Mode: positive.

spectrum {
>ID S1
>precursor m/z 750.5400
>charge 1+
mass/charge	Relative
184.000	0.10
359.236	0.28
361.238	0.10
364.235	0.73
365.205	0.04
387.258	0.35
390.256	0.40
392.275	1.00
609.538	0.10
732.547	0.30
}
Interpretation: Tentative composition C43H77NO7P+. This scan alone may not settle the call. Observed at 46.3 min.

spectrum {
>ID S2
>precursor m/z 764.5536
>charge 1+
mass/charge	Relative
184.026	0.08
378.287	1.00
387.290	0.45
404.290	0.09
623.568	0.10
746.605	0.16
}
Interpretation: Ion formula C44H79NO7P+; adduct and structure open. This scan alone may not settle the call. Estimated probability 0.94. Observed at 46.5 min.
Annotated peaks: 387.290: C28H37N+•; 404.290: C21H43NO4P+

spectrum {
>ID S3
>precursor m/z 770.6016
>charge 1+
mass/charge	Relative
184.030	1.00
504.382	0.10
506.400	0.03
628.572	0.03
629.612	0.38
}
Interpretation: Ion C44H85NO7P+, likely [M+H]+ of C44H84NO7P; structure open. Likely class: Glycerophospholipids. Estimated probability 0.81. Observed at 46.8 min.

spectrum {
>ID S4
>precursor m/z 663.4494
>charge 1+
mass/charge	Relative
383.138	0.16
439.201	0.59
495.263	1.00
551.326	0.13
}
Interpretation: [M+H]+ of C42H63O4P; probably Tris(2,4-di-tert-butylphenyl)phosphate, CC(C)(C)c1ccc(OP(=O)(Oc2ccc(C(C)(C)C)cc2C(C)(C)C)Oc2ccc(C(C)(C)C)cc2C(C)(C)C)c(C(C)(C)C)c1 or a near isomer. Likely class: Organic phosphoric acids and derivatives. Estimated probability 0.83. Observed at 46.8 min.
Ranked candidates for C42H63O4P [M+H]+: Tris(2,4-di-tert-butylphenyl)phosphate, CC(C)(C)c1ccc(OP(=O)(Oc2ccc(C(C)(C)C)cc2C(C)(C)C)Oc2ccc(C(C)(C)C)cc2C(C)(C)C)c(C(C)(C)C)c1: 0.43; tris(3,5-ditert-butylphenyl) phosphate, CC(C)(C)c1cc(OP(=O)(Oc2cc(C(C)(C)C)cc(C(C)(C)C)c2)Oc2cc(C(C)(C)C)cc(C(C)(C)C)c2)cc(C(C)(C)C)c1: 0.03; not listed: 0.54
Annotated peaks: 383.138: C22H24O4P+; 439.201: C26H32O4P+; 495.263: C30H40O4P+; 551.326: C34H48O4P+

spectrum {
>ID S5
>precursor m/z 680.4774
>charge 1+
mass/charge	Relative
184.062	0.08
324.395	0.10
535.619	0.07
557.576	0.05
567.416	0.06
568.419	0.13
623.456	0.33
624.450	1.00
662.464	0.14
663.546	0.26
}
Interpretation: Tentative composition C42H67NO4P+. This ion alone may not settle the call. Estimated probability 0.71. Observed at 46.9 min.
Annotated peaks: 623.456: C40H64O3P+ (loss of C2H3NO); 624.450: C39H63NO3P+ (loss of C3H4O); 662.464: C42H65NO3P+ (loss of H2O)

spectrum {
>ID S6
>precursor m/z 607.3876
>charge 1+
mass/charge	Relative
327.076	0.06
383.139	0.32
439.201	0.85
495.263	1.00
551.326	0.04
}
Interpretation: Ion C38H56O4P+, likely [M+H]+ of C38H55O4P; structure open. Likely class: Organic phosphoric acids and derivatives. Estimated probability 0.88. Observed at 47.0 min.
Ranked candidates for C38H55O4P [M+H]+: CC(C)(C)c1ccc(OP(=O)(Oc2ccc(C(C)(C)C)cc2C(C)(C)C)Oc2ccc(C(C)(C)C)cc2C(C)(C)C)cc1 (in silico): 0.16; (2-tert-butylphenyl) bis(2,4-ditert-butylphenyl) phosphate, CC(C)(C)c1ccc(OP(=O)(Oc2ccccc2C(C)(C)C)Oc2ccc(C(C)(C)C)cc2C(C)(C)C)c(C(C)(C)C)c1: 0.04; not listed: 0.80
Annotated peaks: 327.076: C18H16O4P+; 383.139: C22H24O4P+; 439.201: C26H32O4P+; 495.263: C30H40O4P+; 551.326: C34H48O4P+ (loss of C4H8)

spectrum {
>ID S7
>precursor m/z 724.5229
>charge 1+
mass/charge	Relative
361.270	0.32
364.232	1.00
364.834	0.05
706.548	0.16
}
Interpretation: Ion formula C41H75NO7P+; adduct and structure open. This scan alone may not settle the call. Observed at 47.0 min.

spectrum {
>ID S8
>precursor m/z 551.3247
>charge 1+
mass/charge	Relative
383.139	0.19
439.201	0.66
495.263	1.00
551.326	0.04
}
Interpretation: Ion C34H48O4P+, likely [M+H]+ of C34H47O4P; structure open. Estimated probability 0.75. Observed at 47.1 min.
Ranked candidates for C34H47O4P [M+H]+: bis(2,4-ditert-butylphenyl) phenyl phosphate, CC(C)(C)c1ccc(OP(=O)(Oc2ccccc2)Oc2ccc(C(C)(C)C)cc2C(C)(C)C)c(C(C)(C)C)c1: 0.16; CC(C)(C)c1ccc(OP(=O)(Oc2ccc(C(C)(C)C)cc2)Oc2ccc(C(C)(C)C)cc2C(C)(C)C)cc1 (in silico): 0.03; not listed: 0.81
Annotated peaks: 383.139: C22H24O4P+; 439.201: C26H32O4P+; 495.263: C30H40O4P+ (loss of C4H8); 551.326: C34H48O4P+ (precursor)

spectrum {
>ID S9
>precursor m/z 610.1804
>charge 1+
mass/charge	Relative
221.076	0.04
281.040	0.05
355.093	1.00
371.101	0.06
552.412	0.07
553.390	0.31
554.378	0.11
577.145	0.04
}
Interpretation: Likely siloxane background ion. This scan alone may not settle the call. Estimated probability 0.93. Observed at 47.2 min.

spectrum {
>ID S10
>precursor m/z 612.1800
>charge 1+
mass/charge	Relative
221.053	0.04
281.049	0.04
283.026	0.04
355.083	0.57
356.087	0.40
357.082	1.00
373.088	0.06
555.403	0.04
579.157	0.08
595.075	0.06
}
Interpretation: Likely siloxane background ion. This scan alone may not settle the call. Estimated probability 0.93. Observed at 47.3 min.

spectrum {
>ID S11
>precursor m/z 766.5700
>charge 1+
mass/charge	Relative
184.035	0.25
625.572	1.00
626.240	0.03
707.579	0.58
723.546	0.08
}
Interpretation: Tentative composition C44H81NO7P+. Observed at 47.3 min.

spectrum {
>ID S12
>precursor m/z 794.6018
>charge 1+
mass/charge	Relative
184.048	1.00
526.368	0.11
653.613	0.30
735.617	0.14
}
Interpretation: Tentative composition C46H85NO7P+. Likely class: Glycerophospholipids. This scan alone may not settle the call. Estimated probability 0.83. Observed at 47.8 min.

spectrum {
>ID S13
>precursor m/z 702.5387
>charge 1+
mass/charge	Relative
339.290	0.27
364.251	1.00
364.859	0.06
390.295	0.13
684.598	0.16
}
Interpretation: Ion C39H77NO7P+, likely [M+H]+ of C39H76NO7P; structure open. Likely class: Glycerophospholipids. Estimated probability 0.81. Observed at 47.8 min.
Annotated peaks: 339.290: C24H37N+•

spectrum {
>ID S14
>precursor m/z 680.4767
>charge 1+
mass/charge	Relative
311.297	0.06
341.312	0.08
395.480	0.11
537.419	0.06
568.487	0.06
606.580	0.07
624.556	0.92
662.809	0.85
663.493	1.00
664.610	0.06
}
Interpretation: Tentative composition C42H67NO4P+. This ion alone may not settle the call. Much of the strong signal is not assigned to this ion. Observed at 48.0 min.

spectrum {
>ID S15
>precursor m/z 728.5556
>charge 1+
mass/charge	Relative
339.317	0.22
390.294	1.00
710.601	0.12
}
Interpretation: Tentative composition C41H79NO7P+. Observed at 48.0 min.

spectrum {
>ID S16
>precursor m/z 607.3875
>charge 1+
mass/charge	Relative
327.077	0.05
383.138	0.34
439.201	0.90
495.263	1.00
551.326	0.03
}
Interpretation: Ion C38H56O4P+, likely [M+H]+ of C38H55O4P; structure open. Likely class: Organic phosphoric acids and derivatives. Estimated probability 0.88. Observed at 48.1 min.
Ranked candidates for C38H55O4P [M+H]+: CC(C)(C)c1ccc(OP(=O)(Oc2ccc(C(C)(C)C)cc2C(C)(C)C)Oc2ccc(C(C)(C)C)cc2C(C)(C)C)cc1 (in silico): 0.16; (2-tert-butylphenyl) bis(2,4-ditert-butylphenyl) phosphate, CC(C)(C)c1ccc(OP(=O)(Oc2ccccc2C(C)(C)C)Oc2ccc(C(C)(C)C)cc2C(C)(C)C)c(C(C)(C)C)c1: 0.04; not listed: 0.80
Annotated peaks: 327.077: C18H16O4P+; 383.138: C22H24O4P+; 439.201: C26H32O4P+; 495.263: C30H40O4P+

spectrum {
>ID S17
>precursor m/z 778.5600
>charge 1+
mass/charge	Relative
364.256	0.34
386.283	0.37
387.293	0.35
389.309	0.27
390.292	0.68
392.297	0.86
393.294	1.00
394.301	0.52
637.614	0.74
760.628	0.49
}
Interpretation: Tentative composition C45H79NO7P+. What was isolated is the M+2 isotope of that ion. Observed at 48.2 min.

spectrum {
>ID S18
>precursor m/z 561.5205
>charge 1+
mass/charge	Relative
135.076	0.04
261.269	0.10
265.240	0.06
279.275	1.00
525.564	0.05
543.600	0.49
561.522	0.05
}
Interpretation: Tentative composition C37H69O3+. This scan alone may not settle the call. Much of the strong signal is not assigned to this ion. Observed at 48.3 min.

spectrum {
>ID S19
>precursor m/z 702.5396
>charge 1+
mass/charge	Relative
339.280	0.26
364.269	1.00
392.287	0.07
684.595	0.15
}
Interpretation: Tentative composition C39H77NO7P+. Observed at 48.8 min.

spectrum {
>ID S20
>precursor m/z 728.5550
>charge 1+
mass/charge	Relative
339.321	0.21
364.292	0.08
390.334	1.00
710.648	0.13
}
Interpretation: Tentatively the lipid PE O-36:3 (C41H78NO7P, [M+H]+). This scan alone may not settle the call. Estimated probability 0.61. Observed at 49.0 min.
Annotated peaks: 390.334: C25H44NO2+

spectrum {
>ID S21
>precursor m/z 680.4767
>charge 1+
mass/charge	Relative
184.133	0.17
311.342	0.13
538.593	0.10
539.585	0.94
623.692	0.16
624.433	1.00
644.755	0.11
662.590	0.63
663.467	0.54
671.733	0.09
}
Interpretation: Tentative composition C42H67NO4P+. This ion alone may not settle the call. Much of the strong signal is not assigned to this ion. Observed at 49.2 min.

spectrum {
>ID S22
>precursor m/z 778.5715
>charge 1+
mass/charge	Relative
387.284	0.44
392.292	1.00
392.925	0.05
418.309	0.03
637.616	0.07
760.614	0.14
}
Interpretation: Tentative composition C45H81NO7P+. This scan alone may not settle the call. Estimated probability 0.79. Observed at 49.3 min.

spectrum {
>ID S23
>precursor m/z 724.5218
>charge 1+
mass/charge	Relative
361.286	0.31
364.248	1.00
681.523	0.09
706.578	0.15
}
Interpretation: Ion formula C41H75NO7P+; adduct and structure open. Likely class: Glycerophospholipids. This scan alone may not settle the call. Estimated probability 0.97. Observed at 49.5 min.
Annotated peaks: 361.286: C20H42O3P+; 364.248: C21H34NO4+

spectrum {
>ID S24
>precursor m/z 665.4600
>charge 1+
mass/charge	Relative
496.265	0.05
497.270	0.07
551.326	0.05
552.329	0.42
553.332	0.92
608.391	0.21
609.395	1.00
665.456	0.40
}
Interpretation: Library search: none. Ranked ion formulas (unconfirmed): C38H65O9+ (score 0.22, explains 87%). Observed at 49.6 min.

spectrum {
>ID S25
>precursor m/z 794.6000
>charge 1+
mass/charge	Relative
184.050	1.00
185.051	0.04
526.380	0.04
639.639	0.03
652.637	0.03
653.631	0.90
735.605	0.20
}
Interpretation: Tentative composition C46H85NO7P+. This scan alone may not settle the call. Observed at 49.8 min.

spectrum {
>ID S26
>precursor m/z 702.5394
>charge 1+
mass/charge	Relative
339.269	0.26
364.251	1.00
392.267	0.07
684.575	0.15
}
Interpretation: Tentative composition C39H77NO7P+. Likely class: Glycerophospholipids. This scan alone may not settle the call. Estimated probability 0.79. Observed at 49.8 min.

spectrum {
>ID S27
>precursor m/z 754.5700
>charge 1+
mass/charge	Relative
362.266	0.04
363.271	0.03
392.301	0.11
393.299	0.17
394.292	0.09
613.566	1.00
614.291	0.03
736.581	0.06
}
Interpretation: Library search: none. Ranked ion formulas (unconfirmed): C43H81NO7P+ (score 0.84, explains 85%). The first would be C43H80NO7P as [M+H]+. Under C43H81NO7P+: main product ions: 613.566 C38H78O3P+, 394.292 C23H40NO4+, 393.299 C24H41O4+. Observed at 49.9 min.

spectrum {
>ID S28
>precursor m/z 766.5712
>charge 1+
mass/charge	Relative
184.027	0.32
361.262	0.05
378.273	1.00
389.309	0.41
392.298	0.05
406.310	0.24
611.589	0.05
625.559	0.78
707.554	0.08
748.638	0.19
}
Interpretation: Ion formula C44H81NO7P+; adduct and structure open. Observed at 50.0 min.

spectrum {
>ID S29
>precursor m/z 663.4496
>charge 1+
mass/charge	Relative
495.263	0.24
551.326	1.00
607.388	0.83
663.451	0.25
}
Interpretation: [M+H]+ of C42H63O4P; best candidate, uncertain: Tris(2,4-di-tert-butylphenyl)phosphate, CC(C)(C)c1ccc(OP(=O)(Oc2ccc(C(C)(C)C)cc2C(C)(C)C)Oc2ccc(C(C)(C)C)cc2C(C)(C)C)c(C(C)(C)C)c1. Estimated probability 0.50. Observed at 50.1 min.
Ranked candidates for C42H63O4P [M+H]+: Tris(2,4-di-tert-butylphenyl)phosphate, CC(C)(C)c1ccc(OP(=O)(Oc2ccc(C(C)(C)C)cc2C(C)(C)C)Oc2ccc(C(C)(C)C)cc2C(C)(C)C)c(C(C)(C)C)c1: 0.50; not listed: 0.50
Annotated peaks: 495.263: C30H40O4P+; 551.326: C34H48O4P+; 607.388: C38H56O4P+ (loss of C4H8); 663.451: C42H64O4P+ (precursor)

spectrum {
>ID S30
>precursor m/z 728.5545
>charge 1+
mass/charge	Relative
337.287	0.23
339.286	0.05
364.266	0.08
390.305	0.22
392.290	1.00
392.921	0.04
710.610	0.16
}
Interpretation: Ion C41H79NO7P+, likely [M+H]+ of C41H78NO7P; structure open. Likely class: Glycerophospholipids. Estimated probability 0.89. Observed at 50.1 min.
Annotated peaks: 337.287: C25H37+; 339.286: C21H39O3+; 392.290: C20H43NO4P+

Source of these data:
Species: Homo sapiens
Instrument: LTQ Orbitrap Velos
Preparation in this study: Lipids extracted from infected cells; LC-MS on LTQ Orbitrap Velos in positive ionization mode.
Material: cells
Method: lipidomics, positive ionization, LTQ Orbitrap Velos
Strain: 2B4
Dose: MOI 5
Time: 48 h post-infection
Treatment: icSARS-CoV infection
Dataset: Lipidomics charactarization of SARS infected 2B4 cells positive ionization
